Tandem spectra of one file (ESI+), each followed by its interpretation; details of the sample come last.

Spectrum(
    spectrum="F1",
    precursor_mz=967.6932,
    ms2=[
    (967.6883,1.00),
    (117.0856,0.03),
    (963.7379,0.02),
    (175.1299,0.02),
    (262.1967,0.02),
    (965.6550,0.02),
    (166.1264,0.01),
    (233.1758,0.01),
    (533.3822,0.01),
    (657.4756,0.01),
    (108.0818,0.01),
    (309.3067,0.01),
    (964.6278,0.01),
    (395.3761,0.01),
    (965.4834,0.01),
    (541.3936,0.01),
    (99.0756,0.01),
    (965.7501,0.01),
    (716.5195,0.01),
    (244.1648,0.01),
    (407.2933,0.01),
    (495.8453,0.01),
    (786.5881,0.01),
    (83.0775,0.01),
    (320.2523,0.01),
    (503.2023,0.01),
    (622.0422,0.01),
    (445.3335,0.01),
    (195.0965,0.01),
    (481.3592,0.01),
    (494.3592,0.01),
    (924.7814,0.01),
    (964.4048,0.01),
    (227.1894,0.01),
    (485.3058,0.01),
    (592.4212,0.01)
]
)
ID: Small ions: 108.0818 C7H10N+. No formula scored well. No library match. Elutes at 5.7 min.

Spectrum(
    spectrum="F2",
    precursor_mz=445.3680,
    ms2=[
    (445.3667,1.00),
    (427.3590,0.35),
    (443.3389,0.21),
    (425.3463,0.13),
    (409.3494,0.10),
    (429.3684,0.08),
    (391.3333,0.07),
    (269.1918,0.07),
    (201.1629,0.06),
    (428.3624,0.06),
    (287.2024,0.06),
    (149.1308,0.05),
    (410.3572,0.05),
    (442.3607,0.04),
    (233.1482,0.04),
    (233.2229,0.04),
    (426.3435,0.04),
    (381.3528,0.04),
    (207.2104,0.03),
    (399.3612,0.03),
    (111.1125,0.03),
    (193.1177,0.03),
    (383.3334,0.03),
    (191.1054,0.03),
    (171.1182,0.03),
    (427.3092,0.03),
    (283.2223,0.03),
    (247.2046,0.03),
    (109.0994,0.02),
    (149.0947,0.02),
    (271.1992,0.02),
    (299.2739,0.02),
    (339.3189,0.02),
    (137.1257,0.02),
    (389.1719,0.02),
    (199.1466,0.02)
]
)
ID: Tentative composition C29H49O3+. Elutes at 5.7 min.

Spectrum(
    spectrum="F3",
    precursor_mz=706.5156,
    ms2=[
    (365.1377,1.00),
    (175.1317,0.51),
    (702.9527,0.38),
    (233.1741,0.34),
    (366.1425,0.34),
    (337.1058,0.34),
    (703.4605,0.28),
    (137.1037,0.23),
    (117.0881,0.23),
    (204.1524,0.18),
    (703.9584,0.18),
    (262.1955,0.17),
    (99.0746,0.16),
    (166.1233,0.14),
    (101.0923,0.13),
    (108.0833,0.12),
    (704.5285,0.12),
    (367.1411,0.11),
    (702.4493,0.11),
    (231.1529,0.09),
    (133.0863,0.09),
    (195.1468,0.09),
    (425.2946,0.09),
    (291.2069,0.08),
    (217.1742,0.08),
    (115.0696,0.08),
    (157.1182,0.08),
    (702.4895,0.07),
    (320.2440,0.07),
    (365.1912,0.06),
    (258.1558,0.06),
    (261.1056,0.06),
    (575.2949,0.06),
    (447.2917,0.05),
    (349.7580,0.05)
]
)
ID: Tentative composition C41H73NO6P+. Another ion of the same compound would help confirm this. Elutes at 5.9 min.

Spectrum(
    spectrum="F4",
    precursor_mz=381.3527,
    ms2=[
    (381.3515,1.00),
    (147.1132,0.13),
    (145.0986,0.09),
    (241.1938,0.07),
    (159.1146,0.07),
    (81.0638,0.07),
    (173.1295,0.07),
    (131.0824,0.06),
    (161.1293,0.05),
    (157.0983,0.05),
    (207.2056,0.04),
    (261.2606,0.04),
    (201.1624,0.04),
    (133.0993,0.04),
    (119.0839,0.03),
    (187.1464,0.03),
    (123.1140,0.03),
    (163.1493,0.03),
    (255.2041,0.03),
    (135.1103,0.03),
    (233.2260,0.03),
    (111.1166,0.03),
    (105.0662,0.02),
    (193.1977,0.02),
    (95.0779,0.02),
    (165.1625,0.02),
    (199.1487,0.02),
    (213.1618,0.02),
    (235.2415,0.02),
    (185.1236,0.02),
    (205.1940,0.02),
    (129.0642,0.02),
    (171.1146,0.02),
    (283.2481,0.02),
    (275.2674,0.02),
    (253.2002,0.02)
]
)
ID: Ion formula C28H45+; adduct and structure open. Elutes at 5.8 min.

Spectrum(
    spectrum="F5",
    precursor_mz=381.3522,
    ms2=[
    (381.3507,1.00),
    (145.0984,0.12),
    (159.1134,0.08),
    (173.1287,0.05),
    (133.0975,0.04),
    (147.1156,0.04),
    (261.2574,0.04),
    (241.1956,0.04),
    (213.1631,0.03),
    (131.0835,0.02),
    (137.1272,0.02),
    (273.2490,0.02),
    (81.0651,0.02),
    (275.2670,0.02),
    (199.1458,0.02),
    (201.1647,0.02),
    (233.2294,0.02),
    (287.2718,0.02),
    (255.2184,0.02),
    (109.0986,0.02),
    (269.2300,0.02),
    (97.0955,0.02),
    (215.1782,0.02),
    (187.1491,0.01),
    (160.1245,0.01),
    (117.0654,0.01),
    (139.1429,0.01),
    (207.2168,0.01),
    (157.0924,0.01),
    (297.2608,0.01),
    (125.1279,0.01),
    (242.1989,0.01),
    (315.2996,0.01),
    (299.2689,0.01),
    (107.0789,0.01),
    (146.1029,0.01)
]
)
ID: Ion formula C28H45+; adduct and structure open. Elutes at 5.8 min.

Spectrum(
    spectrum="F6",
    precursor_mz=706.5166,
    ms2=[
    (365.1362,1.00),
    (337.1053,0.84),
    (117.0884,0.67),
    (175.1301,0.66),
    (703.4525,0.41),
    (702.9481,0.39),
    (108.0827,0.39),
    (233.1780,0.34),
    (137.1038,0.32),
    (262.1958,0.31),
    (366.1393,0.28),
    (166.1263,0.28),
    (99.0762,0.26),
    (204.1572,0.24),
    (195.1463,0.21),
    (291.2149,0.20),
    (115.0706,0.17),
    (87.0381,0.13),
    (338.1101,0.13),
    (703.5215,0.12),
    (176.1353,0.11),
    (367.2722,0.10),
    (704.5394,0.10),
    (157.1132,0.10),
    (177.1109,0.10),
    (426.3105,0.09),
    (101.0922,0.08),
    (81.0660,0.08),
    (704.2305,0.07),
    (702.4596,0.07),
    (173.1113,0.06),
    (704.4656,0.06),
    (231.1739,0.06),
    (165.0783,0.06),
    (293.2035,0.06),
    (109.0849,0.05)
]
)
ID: Tentative composition C41H73NO6P+. Another ion of the same compound would help confirm this. Much of the strong signal is not assigned to this ion. Elutes at 5.9 min.

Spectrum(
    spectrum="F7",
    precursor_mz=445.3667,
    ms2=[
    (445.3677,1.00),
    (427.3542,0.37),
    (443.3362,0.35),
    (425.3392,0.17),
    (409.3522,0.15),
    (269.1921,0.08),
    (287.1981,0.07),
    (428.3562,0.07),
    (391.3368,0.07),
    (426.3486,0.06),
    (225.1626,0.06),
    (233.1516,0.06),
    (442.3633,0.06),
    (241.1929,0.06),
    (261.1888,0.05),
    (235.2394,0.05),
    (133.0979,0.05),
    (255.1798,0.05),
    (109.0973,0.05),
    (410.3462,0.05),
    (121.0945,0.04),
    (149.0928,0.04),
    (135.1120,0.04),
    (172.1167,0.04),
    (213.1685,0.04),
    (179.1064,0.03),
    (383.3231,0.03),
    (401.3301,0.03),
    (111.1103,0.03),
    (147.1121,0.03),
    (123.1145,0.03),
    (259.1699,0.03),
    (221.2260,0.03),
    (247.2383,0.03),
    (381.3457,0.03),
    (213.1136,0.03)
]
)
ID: Tentative composition C29H49O3+. Elutes at 5.7 min.

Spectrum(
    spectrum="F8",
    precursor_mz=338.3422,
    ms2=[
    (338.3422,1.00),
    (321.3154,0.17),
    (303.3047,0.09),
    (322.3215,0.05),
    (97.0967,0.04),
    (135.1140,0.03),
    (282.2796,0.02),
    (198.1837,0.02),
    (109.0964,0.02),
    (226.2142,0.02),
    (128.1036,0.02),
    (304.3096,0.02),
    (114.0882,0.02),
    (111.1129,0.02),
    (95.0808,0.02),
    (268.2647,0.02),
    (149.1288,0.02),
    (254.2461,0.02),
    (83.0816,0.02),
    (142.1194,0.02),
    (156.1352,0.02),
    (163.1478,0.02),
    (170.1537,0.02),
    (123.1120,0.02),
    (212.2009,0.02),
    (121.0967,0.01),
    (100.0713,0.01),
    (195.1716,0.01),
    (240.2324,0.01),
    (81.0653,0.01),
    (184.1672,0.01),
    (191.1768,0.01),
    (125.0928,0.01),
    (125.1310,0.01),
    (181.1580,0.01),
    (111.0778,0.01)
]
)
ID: Tentatively the lipid FA 22:1 amide (C22H43NO, [M+H]+). Elutes at 5.9 min.
Peak assignments: 125.1310: C9H17+; 163.1478: C12H19+ loss of C10H25NO; 170.1537: C10H20NO+ loss of C12H24; 181.1580: C12H21O+ loss of C10H23N; 184.1672: C11H22NO+ loss of C11H22; 195.1716: C13H23O+ loss of C9H21N; 198.1837: C12H24NO+ loss of C10H20; 212.2009: C13H26NO+ loss of C9H18; 226.2142: C14H28NO+ loss of C8H16; 240.2324: C15H30NO+ loss of C7H14; 254.2461: C16H32NO+ loss of C6H12; 268.2647: C17H34NO+ loss of C5H10; 282.2796: C18H36NO+ loss of C4H8; 303.3047: C22H39+ loss of H2O + NH3; 321.3154: C22H41O+ loss of NH3; 338.3422: C22H44NO+ precursor

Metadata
Sample origin: Homo sapiens
Acquired on: maXis
Material: skin
Clinical group: healthy
Title: DrugMetabolism
